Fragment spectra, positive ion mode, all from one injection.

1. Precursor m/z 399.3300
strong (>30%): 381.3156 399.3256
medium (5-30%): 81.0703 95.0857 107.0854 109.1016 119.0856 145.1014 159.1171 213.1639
Low-mass fragments fit 159.1171 C12H15+, 145.1014 C11H13+, 119.0856 C9H11+, 109.1016 C8H13+, 107.0854 C8H11+, 95.0857 C7H11+, 81.0703 C6H9+. No formula scored well. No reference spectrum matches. Eluted at 264 s.

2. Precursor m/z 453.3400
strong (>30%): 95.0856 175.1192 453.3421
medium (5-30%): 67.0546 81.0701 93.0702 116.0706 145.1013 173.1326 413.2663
Low-mass fragments fit 173.1326 C13H17+, 145.1013 C11H13+, 116.0706 C5H10NO2+, 95.0856 C7H11+, 93.0702 C7H9+, 81.0701 C6H9+, 67.0546 C5H7+. No formula scored well. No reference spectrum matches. Eluted at 265 s.

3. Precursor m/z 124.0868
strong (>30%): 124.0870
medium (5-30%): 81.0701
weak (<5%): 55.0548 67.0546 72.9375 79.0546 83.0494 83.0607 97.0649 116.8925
Ion C6H10N3+, likely [M+H]+ of C6H9N3; structure open. Eluted at 265 s.

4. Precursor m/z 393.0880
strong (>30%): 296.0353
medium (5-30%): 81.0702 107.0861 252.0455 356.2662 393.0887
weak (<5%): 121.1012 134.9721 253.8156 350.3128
Tentative composition C19H18N2NaO4S+. Eluted at 269 s.
Peak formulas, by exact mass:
  81.0702: C6H9+
  107.0861: C8H11+
  121.1012: C9H13+
  134.9721: CH4NaO4S+
  296.0353: C14H11NNaO3S+
  393.0887: C19H18N2NaO4S+ precursor

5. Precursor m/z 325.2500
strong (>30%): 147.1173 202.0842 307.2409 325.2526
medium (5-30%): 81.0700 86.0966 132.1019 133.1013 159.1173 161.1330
Losses from the precursor: H2O to 307.2409. Low-mass fragments fit 161.1330 C12H17+, 159.1173 C12H15+, 147.1173 C11H15+, 133.1013 C10H13+, 86.0966 C5H12N+, 81.0700 C6H9+. Possible markers: 86.0966 (leucine or isoleucine immonium). No formula scored well. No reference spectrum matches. Eluted at 270 s.

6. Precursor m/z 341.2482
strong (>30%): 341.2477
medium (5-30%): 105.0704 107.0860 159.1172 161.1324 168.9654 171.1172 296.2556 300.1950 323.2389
Tentative composition C23H33O2+. Eluted at 273 s.
Peak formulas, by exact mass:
  105.0704: C8H9+
  107.0860: C8H11+
  159.1172: C12H15+
  161.1324: C12H17+
  171.1172: C13H15+
  323.2389: C23H31O+
  341.2477: C23H33O2+ precursor
Chance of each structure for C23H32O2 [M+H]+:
  C#CC1(OC(C)=O)CCC2C3CCC4CC=CCC4(C)C3CCC21C: 0.16
  Medrogestone, CC(=O)C1(C)CCC2C3C=C(C)C4=CC(=O)CCC4(C)C3CCC21C: 0.14
  C=C1CC2(CC)C(CCC23OCCC3=O)C2CCC3=CCCCC3C12: 0.05
  something else: 0.65

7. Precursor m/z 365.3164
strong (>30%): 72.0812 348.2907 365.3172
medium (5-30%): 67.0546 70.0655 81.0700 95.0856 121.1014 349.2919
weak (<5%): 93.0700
A weak lead: FA 18:3;O amide of putrescine, C22H40N2O2, [M+H]+. Eluted at 278 s.
Peak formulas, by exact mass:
  67.0546: C5H7+
  70.0655: C4H8N+
  72.0812: C4H10N+
  81.0700: C6H9+
  93.0700: C7H9+
  95.0856: C7H11+
  121.1014: C9H13+
  348.2907: C22H38NO2+
  365.3172: C22H41N2O2+ precursor

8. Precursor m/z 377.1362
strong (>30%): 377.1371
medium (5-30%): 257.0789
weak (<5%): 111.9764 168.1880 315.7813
Ion C21H22NaO5+, likely [M+Na]+ of C21H22O5; structure open. Likely class: Flavonoids. Eluted at 283 s.
Peak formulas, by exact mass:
  257.0789: C13H14NaO4+
  377.1371: C21H22NaO5+ precursor
Chance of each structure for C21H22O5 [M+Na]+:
  isoxanthohumol, COc1cc(O)c(CC=C(C)C)c2c1C(=O)CC(c1ccc(O)cc1)O2: 0.32
  Mundulea flavanone B, COc1cc(O)c2c(c1CC=C(C)C)OC(c1ccc(O)cc1)CC2=O: 0.03
  something else: 0.65

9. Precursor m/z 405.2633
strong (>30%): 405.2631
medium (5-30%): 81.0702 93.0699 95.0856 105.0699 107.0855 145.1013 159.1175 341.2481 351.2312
Ion C24H37O5+, likely [M+H]+ of C24H36O5; structure open. Likely class: Steroids and steroid derivatives. Eluted at 291 s.
Peak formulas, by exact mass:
  81.0702: C6H9+
  93.0699: C7H9+
  95.0856: C7H11+
  105.0699: C8H9+
  107.0855: C8H11+
  145.1013: C11H13+
  159.1175: C12H15+
  341.2481: C23H33O2+
  351.2312: C24H31O2+
  405.2631: C24H37O5+ precursor
Chance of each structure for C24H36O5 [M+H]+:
  3alpha,11-Dihydroxy-12-oxo-5beta-chol-9(11)-en-24-oic Acid, CC(CCC(=O)O)C1CCC2C3CCC4CC(O)CCC4(C)C3=C(O)C(=O)C12C: 0.11
  6,7-diketolithocholic acid, CC(CCC(=O)O)C1CCC2C3C(=O)C(=O)C4CC(O)CCC4(C)C3CCC12C: 0.05
  something else: 0.84

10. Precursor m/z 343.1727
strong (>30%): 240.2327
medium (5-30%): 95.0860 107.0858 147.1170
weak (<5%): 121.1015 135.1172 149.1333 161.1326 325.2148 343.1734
Low-mass fragments fit 147.1170 C11H15+, 107.0858 C8H11+, 95.0860 C7H11+. No formula scored well. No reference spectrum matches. Eluted at 293 s.

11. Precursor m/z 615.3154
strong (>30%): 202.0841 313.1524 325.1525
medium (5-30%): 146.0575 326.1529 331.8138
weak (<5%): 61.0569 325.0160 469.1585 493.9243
Likely Urobilinogen, CCC1=C(C)C(Cc2[nH]c(Cc3[nH]c(CC4NC(=O)C(C)=C4CC)c(C)c3CCC(=O)O)c(CCC(=O)O)c2C)NC1=O (C33H44N4O6, [M+Na]+). Likely class: Tetrapyrroles and derivatives. Eluted at 294 s.
Peak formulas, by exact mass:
  146.0575: C7H9NNaO+
  202.0841: C10H13NNaO2+
Chance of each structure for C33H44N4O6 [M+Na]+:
  Urobilinogen, CCC1=C(C)C(Cc2[nH]c(Cc3[nH]c(CC4NC(=O)C(C)=C4CC)c(C)c3CCC(=O)O)c(CCC(=O)O)c2C)NC1=O: 0.73
  CCC1=C(C)C(Cc2[nH]c(Cc3[nH]c(CC4NC(=O)C(CC)=C4C)c(C)c3CCC(=O)O)c(CCC(=O)O)c2C)NC1=O: 0.08
  something else: 0.19

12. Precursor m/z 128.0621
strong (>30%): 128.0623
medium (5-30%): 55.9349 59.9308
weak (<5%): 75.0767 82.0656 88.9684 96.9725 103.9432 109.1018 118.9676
Likely inorganic or metal-containing ion. Eluted at 296 s.

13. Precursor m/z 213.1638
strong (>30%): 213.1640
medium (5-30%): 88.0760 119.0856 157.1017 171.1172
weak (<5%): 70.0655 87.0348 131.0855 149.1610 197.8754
Losses from the precursor: C3H6 to 171.1172, C4H8 to 157.1017. Low-mass fragments fit 171.1172 C13H15+, 157.1017 C12H13+, 131.0855 C10H11+, 119.0856 C9H11+. No formula scored well. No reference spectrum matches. Eluted at 297 s.

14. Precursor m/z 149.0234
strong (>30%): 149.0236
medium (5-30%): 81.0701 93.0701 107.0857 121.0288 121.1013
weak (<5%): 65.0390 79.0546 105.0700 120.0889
Composition C8H5O3+; not identified further. Eluted at 300 s.

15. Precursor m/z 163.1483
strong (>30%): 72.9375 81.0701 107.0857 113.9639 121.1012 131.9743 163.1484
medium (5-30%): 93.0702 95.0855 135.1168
Composition C12H19+; not identified further. Eluted at 301 s.
Peak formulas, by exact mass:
  81.0701: C6H9+
  93.0702: C7H9+
  95.0855: C7H11+
  107.0857: C8H11+
  121.1012: C9H13+
  135.1168: C10H15+
  163.1484: C12H19+ precursor

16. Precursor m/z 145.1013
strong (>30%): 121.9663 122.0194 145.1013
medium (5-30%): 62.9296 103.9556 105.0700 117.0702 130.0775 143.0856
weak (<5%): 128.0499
Composition C11H13+; not identified further. A better scan would help confirm this. Some main peaks are unassigned, so the spectrum may be mixed. Eluted at 302 s.

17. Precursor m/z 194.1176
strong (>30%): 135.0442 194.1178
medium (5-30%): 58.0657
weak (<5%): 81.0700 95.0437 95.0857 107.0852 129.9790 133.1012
[M]+ of C11H16NO2; best candidate, uncertain: (4-carboxyphenyl)methyl-trimethylazanium, C[N+](C)(C)Cc1ccc(C(=O)O)cc1. Eluted at 304 s.
Peak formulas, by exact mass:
  58.0657: C3H8N+
  133.1012: C10H13+
  135.0442: C8H7O2+
  194.1178: C11H16NO2+ precursor
Chance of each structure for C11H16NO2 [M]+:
  (4-carboxyphenyl)methyl-trimethylazanium, C[N+](C)(C)Cc1ccc(C(=O)O)cc1: 0.57
  (3-carboxyphenyl)methyl-trimethylazanium, C[N+](C)(C)Cc1cccc(C(=O)O)c1: 0.06
  something else: 0.37

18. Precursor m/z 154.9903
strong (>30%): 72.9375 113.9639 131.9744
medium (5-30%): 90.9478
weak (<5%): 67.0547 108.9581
Likely inorganic or metal-containing ion. Eluted at 307 s.

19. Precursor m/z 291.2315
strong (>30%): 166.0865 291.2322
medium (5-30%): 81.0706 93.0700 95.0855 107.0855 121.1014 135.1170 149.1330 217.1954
Tentative composition C19H31O2+. Another ion of the same compound would help confirm this. Eluted at 308 s.
Peak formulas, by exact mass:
  81.0706: C6H9+
  93.0700: C7H9+
  95.0855: C7H11+
  107.0855: C8H11+
  121.1014: C9H13+
  135.1170: C10H15+
  149.1330: C11H17+
  217.1954: C16H25+
  291.2322: C19H31O2+ precursor

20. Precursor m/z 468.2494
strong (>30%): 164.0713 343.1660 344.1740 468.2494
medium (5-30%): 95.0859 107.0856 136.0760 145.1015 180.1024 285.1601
Tentative formulas, best first: C26H34N3O5+, score 0.75. Top candidate: [M+H]+ of C26H33N3O5. Assuming C26H34N3O5+: fragments: 343.1660 C19H23N2O4+, 285.1601 C17H21N2O2+, 180.1024 C10H14NO2+, 164.0713 C9H10NO2+, 145.1015 C11H13+, 136.0760 C8H10NO+, 107.0856 C8H11+, 95.0859 C7H11+. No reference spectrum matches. Eluted at 310 s.

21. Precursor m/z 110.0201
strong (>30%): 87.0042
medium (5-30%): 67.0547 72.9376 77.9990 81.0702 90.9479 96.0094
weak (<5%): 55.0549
No formula scored well. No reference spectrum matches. Eluted at 311 s.

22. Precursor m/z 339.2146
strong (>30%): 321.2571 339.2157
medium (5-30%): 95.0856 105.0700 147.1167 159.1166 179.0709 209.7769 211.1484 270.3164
Low-mass fragments fit 159.1166 C12H15+, 147.1167 C11H15+, 105.0700 C8H9+, 95.0856 C7H11+. No formula scored well. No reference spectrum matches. Eluted at 312 s.

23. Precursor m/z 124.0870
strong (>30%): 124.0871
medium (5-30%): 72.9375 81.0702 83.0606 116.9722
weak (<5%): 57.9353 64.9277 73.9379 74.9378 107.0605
Composition C6H10N3+; not identified further. Eluted at 312 s.

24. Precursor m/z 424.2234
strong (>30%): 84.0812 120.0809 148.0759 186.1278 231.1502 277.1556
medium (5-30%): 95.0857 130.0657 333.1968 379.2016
Ion C24H30N3O4+, likely [M+H]+ of C24H29N3O4; structure open. Likely class: Carboxylic acids and derivatives. Eluted at 313 s.
Peak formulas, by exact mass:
  84.0812: C5H10N+
  95.0857: C7H11+
  120.0809: C8H10N+
  130.0657: C9H8N+
  148.0759: C9H10NO+
  186.1278: C13H16N+
  231.1502: C14H19N2O+
  277.1556: C15H21N2O3+
  333.1968: C22H25N2O+
  379.2016: C23H27N2O3+

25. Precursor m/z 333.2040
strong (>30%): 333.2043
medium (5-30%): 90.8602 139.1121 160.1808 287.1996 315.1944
Tentative composition C18H30NaO4+. Eluted at 314 s.
Peak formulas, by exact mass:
  139.1121: C9H15O+
  287.1996: C17H28NaO2+
  315.1944: C18H28NaO3+
  333.2043: C18H30NaO4+ precursor

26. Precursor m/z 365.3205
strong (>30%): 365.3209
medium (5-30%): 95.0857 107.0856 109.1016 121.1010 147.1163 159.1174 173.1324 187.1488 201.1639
Tentative composition C27H41+. Eluted at 316 s.
Peak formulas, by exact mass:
  95.0857: C7H11+
  107.0856: C8H11+
  109.1016: C8H13+
  121.1010: C9H13+
  147.1163: C11H15+
  159.1174: C12H15+
  173.1324: C13H17+
  187.1488: C14H19+
  201.1639: C15H21+
  365.3209: C27H41+ precursor

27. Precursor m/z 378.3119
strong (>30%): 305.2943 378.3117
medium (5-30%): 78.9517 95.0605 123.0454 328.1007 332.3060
Composition C22H40N3O2+; not identified further. Eluted at 318 s.

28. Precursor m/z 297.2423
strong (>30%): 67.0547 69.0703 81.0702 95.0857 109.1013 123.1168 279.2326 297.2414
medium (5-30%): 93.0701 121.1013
A weak lead: FA 18:1;O2, C18H34O4, [M+H-H2O]+. Eluted at 318 s.
Peak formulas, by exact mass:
  67.0547: C5H7+
  69.0703: C5H9+
  81.0702: C6H9+
  93.0701: C7H9+
  95.0857: C7H11+
  109.1013: C8H13+
  121.1013: C9H13+
  123.1168: C9H15+
  279.2326: C18H31O2+
  297.2414: C18H33O3+ precursor

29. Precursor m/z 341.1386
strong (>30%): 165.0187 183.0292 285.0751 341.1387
[M+H]+ of C20H20O5; best candidate, uncertain: 8-Prenylnaringenin, CC(C)=CCc1c(O)cc(O)c2c1OC(c1ccc(O)cc1)CC2=O. Likely class: Flavonoids. Eluted at 320 s.
Peak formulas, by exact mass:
  165.0187: C8H5O4+
  183.0292: C8H7O5+
  285.0751: C16H13O5+
  341.1387: C20H21O5+ precursor
Chance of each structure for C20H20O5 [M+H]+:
  8-Prenylnaringenin, CC(C)=CCc1c(O)cc(O)c2c1OC(c1ccc(O)cc1)CC2=O: 0.51
  6-Prenylnaringenin, CC(C)=CCc1c(O)cc2c(c1O)C(=O)CC(c1ccc(O)cc1)O2: 0.21
  something else: 0.28

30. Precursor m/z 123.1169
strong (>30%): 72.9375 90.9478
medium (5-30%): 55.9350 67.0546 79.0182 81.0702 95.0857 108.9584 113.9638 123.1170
Composition C9H15+; not identified further. A better scan would help confirm this. Some main peaks are unassigned, so the spectrum may be mixed. Eluted at 321 s.

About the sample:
Organism: Mus musculus
Mass spectrometer: Q Exactive
Study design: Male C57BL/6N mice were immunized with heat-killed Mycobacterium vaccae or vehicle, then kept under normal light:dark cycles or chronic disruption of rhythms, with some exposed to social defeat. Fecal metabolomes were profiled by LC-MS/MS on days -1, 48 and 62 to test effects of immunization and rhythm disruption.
Sample: method: C18 reverse phase, positive mode, Q Exactive; material: feces; latitude and longitude as deposited: 40.10 N, 107.25 W; setting: normal light:dark cycle; social defeat: SD; time: day 62; strain: C57BL/6N; treatment: vehicle (borate-buffered saline)
Title: ONR Primary - Stool
